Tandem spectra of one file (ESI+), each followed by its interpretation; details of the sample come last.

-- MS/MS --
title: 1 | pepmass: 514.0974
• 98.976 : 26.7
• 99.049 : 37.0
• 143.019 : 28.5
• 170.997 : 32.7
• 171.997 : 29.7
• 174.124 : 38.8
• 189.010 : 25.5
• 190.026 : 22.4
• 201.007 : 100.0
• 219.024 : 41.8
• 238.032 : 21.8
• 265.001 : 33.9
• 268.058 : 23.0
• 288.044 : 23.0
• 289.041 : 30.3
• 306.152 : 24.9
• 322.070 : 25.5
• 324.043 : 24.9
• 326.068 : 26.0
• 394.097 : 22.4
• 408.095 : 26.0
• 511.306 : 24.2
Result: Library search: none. Candidate ion formulas, none certain: C16H26N3O12P2+ (96% of fragment height). Eluted at 249 s.

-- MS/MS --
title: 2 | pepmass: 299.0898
• 121.027 : 23.5
• 124.018 : 30.4
• 132.057 : 28.1
• 152.071 : 24.6
• 157.072 : 20.4
• 163.039 : 21.5 "C9H7O3+ loss of C8H8O2"
• 183.081 : 26.9 "C13H11O+ loss of C4H4O4"
• 185.062 : 33.5 "C12H9O2+ loss of C5H6O3"
• 208.060 : 20.8
• 210.070 : 25.4
• 213.057 : 31.9 "C13H9O3+ loss of C4H6O2"
• 227.094 : 23.1
• 237.050 : 38.8
• 239.077 : 58.4
• 240.084 : 21.9
• 241.051 : 43.1 "C14H9O4+ loss of C3H6O"
• 243.099 : 27.3
• 252.050 : 29.2
• 256.074 : 100.0
• 267.066 : 31.5 "C16H11O4+ loss of CH4O"
• 284.067 : 49.2
• 299.093 : 85.4 "C17H15O5+ (precursor)"
Result: Likely formula C17H14O5 ([M+H]+, ion C17H15O5+). Confidence 0.79. Eluted at 285 s.

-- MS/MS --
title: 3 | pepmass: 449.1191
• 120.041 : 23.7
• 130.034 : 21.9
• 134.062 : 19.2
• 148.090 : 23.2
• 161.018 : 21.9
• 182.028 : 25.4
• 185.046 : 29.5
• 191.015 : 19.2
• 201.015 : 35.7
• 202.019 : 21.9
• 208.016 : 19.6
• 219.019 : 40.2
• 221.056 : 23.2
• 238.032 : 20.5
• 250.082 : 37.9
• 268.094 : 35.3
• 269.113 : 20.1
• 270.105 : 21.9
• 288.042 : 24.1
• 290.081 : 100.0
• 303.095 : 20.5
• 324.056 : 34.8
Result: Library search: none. No confident formula. Eluted at 248 s.

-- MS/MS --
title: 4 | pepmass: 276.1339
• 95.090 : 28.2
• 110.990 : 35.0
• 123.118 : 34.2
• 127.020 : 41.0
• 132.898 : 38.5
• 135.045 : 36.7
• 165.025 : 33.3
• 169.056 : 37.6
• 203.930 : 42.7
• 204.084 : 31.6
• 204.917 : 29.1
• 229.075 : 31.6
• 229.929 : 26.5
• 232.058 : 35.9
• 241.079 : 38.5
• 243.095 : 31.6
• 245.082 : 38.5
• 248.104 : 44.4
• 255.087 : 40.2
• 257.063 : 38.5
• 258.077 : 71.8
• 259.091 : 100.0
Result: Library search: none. No confident formula. Neutral losses: C2H4 to 248.104. By mass alone: 123.118 C9H15+. Eluted at 236 s.

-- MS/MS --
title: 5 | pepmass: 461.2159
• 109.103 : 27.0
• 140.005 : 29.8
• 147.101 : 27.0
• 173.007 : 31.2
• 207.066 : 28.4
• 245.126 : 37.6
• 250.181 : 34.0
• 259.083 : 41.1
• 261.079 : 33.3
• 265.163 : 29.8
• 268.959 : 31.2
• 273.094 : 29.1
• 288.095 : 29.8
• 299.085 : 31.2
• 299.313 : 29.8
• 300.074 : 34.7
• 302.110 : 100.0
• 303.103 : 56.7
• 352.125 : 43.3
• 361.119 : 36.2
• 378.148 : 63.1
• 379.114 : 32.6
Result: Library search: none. No confident formula. By mass alone: 109.103 C8H13+. Eluted at 274 s.

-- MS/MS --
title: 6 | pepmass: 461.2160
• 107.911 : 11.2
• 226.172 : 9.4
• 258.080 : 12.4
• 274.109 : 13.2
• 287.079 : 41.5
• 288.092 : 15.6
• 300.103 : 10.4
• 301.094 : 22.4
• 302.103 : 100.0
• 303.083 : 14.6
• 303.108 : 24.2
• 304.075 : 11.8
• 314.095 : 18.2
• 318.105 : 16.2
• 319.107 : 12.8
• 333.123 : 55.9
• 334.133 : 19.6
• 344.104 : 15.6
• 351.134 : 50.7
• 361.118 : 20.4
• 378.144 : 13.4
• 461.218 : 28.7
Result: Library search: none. No confident formula. Eluted at 281 s.

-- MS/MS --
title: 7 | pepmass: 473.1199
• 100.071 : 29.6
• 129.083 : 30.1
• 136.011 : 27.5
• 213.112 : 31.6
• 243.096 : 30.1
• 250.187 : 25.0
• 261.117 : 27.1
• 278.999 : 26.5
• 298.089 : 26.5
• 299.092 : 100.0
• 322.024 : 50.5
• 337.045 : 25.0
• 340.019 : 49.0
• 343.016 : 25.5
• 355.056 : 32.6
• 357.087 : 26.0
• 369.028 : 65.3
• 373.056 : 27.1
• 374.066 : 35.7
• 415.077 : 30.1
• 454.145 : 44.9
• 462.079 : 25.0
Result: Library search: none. Candidate ion formulas, none certain: C14H27N4O10P2+ (90% of fragment height). Eluted at 277 s.

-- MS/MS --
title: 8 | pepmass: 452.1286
• 133.082 : 17.9
• 185.048 : 19.3
• 195.073 : 16.6
• 201.005 : 20.6 "C7H5O7+"
• 237.039 : 24.2
• 249.894 : 15.2
• 250.089 : 34.5
• 268.098 : 19.7
• 269.092 : 15.2 "C18H14NaO+ loss of C4H9NO7"
• 277.874 : 23.8
• 289.089 : 22.0
• 290.079 : 100.0 "C16H13NNaO3+ loss of C6H10O5"
• 291.083 : 18.4
• 306.044 : 20.2
• 319.080 : 16.1
• 319.105 : 20.6
• 321.902 : 17.5
• 331.079 : 19.7
• 378.847 : 21.5
• 440.347 : 15.2
• 444.806 : 21.5
• 452.134 : 96.4 "C22H23NNaO8+ (precursor)"
Result: [M+Na]+ of C22H23NO8; a weak lead is Acuminaminoside, Nc1oc2ccccc2c1C(=O)Cc1ccccc1OC1OC(CO)C(O)C(O)C1O or something close to it. Class: Organooxygen compounds. This ion alone may not settle the call. Confidence 0.53. Eluted at 242 s.

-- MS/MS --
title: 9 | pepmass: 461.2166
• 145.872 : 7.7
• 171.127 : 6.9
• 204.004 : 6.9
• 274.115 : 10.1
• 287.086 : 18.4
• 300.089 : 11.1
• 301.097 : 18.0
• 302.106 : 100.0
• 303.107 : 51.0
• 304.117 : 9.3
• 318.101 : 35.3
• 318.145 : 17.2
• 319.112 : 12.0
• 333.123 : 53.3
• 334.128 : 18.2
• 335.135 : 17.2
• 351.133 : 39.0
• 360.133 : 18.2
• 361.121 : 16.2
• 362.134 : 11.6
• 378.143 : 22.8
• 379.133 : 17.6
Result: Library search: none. Candidate ion formulas, none certain: C26H29N4O4+ (94% of fragment height). Eluted at 280 s.

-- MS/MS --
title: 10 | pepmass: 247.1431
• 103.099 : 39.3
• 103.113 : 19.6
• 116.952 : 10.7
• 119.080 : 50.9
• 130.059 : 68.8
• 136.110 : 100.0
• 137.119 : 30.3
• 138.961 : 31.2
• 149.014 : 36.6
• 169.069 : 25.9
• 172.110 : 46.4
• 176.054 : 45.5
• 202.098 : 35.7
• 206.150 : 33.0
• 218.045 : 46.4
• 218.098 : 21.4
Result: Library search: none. No confident formula. Neutral losses: C2H5NO2 to 172.110. By mass alone: 103.113 C6H15O+, 103.099 C3H11N4+. Eluted at 257 s.

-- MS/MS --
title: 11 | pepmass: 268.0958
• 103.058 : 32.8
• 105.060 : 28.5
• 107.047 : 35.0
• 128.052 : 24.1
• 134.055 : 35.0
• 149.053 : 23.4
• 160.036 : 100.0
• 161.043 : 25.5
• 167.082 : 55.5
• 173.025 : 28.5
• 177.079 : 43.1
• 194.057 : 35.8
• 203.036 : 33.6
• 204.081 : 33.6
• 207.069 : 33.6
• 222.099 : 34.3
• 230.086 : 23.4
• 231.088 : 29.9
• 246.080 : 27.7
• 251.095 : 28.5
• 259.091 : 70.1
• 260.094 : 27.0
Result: Ion formula C16H14NO3+; adduct and structure open. This scan alone may not settle the call. Some main peaks are unassigned, so the spectrum may be mixed. Eluted at 243 s.

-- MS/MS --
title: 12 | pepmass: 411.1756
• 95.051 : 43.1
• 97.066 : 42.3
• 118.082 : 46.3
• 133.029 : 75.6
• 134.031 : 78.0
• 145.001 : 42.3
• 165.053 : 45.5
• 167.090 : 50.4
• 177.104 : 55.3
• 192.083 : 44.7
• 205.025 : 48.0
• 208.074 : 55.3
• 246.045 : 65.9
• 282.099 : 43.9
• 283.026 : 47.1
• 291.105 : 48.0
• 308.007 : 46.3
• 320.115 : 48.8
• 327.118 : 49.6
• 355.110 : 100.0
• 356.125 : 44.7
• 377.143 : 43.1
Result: Best ion formula, uncertain: C22H28NaO6+. This ion alone may not settle the call. Some main peaks are unassigned, so the spectrum may be mixed. Eluted at 298 s.

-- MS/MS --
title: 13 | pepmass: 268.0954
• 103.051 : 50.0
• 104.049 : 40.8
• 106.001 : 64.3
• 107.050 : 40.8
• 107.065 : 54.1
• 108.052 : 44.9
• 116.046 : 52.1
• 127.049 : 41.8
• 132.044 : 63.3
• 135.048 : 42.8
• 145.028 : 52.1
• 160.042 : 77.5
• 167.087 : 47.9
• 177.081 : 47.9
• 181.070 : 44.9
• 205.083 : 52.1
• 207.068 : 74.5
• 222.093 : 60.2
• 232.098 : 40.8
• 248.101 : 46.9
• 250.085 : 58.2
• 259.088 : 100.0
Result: Ion formula C16H14NO3+; adduct and structure open. This scan alone may not settle the call. Some main peaks are unassigned, so the spectrum may be mixed. Eluted at 244 s.

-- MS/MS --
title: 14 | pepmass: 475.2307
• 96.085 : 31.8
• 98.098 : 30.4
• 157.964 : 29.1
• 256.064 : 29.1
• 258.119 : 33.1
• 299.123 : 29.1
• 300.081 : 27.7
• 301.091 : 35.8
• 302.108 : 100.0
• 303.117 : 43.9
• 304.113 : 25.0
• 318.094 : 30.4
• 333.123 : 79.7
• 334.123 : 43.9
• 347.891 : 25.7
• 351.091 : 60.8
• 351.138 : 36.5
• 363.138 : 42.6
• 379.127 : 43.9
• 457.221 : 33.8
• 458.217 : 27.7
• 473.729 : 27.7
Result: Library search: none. No confident formula. Neutral losses: H2O to 457.221. By mass alone: 98.098 C6H12N+. Eluted at 257 s.

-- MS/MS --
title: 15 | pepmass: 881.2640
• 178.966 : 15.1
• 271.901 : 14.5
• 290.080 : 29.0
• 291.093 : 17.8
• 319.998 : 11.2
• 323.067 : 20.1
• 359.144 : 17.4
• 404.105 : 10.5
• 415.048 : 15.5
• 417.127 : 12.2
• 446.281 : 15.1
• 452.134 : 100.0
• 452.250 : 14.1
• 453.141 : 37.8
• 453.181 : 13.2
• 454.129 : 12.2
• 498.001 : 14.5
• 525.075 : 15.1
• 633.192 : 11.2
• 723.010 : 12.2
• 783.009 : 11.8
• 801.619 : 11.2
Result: Likely formula C22H23NO8 ([2M+Na]+, ion C44H46N2NaO16+). Class: Organooxygen compounds. This ion alone may not settle the call. Confidence 0.81. Eluted at 243 s.

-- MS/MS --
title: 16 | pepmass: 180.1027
• 101.002 : 51.1
• 103.055 : 100.0 "C8H7+ loss of C2H7NO2"
• 121.029 : 31.1 "C7H5O2+ loss of C3H9N"
• 121.071 : 71.1
• 122.060 : 16.7 "C7H8NO+ loss of C3H6O"
Result: Best ion formula, uncertain: C10H14NO2+. Confidence 0.52. Eluted at 185 s.

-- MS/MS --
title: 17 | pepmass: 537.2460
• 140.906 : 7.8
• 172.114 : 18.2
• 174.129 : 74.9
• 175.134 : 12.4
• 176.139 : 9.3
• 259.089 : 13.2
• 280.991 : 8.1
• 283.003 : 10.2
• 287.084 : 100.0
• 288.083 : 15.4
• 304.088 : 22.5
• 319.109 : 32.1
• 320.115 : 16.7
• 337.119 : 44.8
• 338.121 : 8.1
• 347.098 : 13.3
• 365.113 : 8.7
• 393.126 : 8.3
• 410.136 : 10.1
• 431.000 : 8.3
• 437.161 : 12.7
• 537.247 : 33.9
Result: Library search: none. Candidate ion formulas, none certain: C25H38N4O7P+ (97% of fragment height). Eluted at 268 s.

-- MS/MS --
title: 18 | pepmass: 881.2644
• 137.154 : 5.9
• 203.050 : 6.6
• 250.090 : 5.1
• 268.068 : 7.4 "C8H14NO9+"
• 268.096 : 6.3
• 288.899 : 6.7
• 290.077 : 17.7
• 291.075 : 6.3
• 376.086 : 5.5
• 413.951 : 6.7
• 434.138 : 5.0
• 450.922 : 6.5
• 451.937 : 6.3
• 452.133 : 100.0
• 452.204 : 9.4
• 453.138 : 29.7
• 454.131 : 15.1
• 468.116 : 5.2
• 541.973 : 5.4
• 560.147 : 4.8
• 561.137 : 5.1
• 611.948 : 4.8
Result: Likely formula C22H23NO8 ([2M+Na]+, ion C44H46N2NaO16+). Class: Organooxygen compounds. This ion alone may not settle the call. Confidence 0.82. Eluted at 244 s.

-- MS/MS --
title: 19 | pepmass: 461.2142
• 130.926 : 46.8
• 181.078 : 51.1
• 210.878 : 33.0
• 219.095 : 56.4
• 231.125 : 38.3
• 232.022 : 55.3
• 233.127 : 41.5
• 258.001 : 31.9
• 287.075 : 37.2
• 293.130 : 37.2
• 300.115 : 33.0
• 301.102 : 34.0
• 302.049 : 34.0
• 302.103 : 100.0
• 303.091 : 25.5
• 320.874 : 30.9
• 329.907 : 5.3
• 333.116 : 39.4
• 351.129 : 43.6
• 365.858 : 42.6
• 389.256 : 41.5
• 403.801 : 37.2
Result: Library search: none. No confident formula. Eluted at 264 s.

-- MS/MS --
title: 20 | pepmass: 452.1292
• 107.069 : 13.0 "C4H11O3+"
• 113.973 : 9.8
• 135.040 : 10.6
• 172.011 : 38.8 "C2H6NO8+"
• 173.016 : 12.3
• 190.017 : 14.9
• 201.010 : 21.4
• 205.077 : 11.0
• 208.030 : 10.4
• 219.020 : 16.6
• 237.032 : 17.4
• 250.094 : 11.3 "C9H16NO7+"
• 251.088 : 9.6
• 265.218 : 9.3
• 267.072 : 10.2
• 268.100 : 9.8
• 270.102 : 10.2
• 290.078 : 65.4 "C16H13NNaO3+ loss of C6H10O5"
• 291.074 : 28.7
• 325.055 : 12.1
• 434.129 : 13.4
• 452.134 : 100.0 "C22H23NNaO8+ (precursor)"
Result: Likely formula C22H23NO8 ([M+Na]+, ion C22H23NNaO8+). Class: Organooxygen compounds. This ion alone may not settle the call. Confidence 0.83. Eluted at 248 s.

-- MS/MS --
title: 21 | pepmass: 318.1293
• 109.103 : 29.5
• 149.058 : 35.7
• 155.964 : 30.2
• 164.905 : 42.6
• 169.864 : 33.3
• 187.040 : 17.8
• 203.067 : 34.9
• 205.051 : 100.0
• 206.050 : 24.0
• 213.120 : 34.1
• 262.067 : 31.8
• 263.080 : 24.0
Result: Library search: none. No confident formula. Neutral losses: C4H8 to 262.067. By mass alone: 109.103 C8H13+. Eluted at 266 s.

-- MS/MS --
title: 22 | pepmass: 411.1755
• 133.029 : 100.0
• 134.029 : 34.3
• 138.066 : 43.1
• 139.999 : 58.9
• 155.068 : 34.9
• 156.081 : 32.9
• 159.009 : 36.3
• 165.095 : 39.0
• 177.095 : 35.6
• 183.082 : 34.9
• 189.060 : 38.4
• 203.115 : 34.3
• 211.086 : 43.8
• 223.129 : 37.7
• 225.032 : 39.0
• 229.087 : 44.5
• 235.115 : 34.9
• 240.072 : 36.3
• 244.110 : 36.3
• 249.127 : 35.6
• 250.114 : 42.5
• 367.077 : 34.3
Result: Best ion formula, uncertain: C22H28NaO6+. This ion alone may not settle the call. Some main peaks are unassigned, so the spectrum may be mixed. Eluted at 297 s.

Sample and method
Mass spectrometer: maXis
Sample: run type: standard; material: natural product library compound MLS000697739; method: Bruker maXis qTOF, positive ESI, C18 reversed phase LC-MS/MS
Dataset: NIH Natural Products Library
